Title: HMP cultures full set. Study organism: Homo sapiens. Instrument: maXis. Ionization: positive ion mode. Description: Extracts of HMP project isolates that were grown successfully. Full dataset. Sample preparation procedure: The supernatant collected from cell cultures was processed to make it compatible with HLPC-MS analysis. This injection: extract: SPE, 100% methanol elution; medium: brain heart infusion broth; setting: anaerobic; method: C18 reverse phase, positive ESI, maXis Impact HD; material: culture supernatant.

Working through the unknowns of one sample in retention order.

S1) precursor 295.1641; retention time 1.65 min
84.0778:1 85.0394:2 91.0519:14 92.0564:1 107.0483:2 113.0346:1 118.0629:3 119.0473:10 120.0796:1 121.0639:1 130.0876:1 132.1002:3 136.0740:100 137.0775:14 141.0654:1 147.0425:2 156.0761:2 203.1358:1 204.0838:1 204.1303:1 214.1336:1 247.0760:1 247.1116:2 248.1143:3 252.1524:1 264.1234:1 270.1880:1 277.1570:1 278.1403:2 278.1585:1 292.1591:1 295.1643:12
Composition C15H23N2O4+; not identified further. This scan alone may not settle the call.

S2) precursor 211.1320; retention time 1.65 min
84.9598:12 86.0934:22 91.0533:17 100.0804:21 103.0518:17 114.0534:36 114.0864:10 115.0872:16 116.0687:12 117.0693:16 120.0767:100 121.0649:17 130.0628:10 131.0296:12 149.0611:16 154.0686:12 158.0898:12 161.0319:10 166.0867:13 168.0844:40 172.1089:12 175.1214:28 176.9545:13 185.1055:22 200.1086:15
Tentative composition C12H19O3+. This scan alone may not settle the call.

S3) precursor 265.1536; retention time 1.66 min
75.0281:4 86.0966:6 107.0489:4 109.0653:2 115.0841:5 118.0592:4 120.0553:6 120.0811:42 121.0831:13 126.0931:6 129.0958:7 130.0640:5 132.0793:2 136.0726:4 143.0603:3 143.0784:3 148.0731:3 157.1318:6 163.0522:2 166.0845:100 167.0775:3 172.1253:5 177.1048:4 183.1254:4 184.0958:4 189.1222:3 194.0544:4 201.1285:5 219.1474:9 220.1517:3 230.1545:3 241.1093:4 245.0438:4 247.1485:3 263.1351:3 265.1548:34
Tentative composition C14H21N2O3+. Likely class: Carboxylic acids and derivatives.
Fragment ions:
m/z 86.0966 C5H12N+ (C9H9NO3 lost)
m/z 107.0489 C7H7O+ (C7H14N2O2 lost)
m/z 120.0811 C8H10N+ (C6H11NO3 lost)
m/z 130.0640 C9H8N+ (C5H13NO3 lost)
m/z 157.1318 C8H17N2O+ (C6H4O2 lost)
m/z 166.0845 C9H12NO2+ (C5H9NO lost)
m/z 184.0958 C9H14NO3+ (C5H7N lost)
m/z 219.1474 C13H19N2O+ (CH2O2 lost)
m/z 265.1548 precursor
Possible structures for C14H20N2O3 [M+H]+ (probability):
Valylphenylalanine, CC(C)C(N)C(=O)NC(Cc1ccccc1)C(=O)O: 0.10
other: 0.90
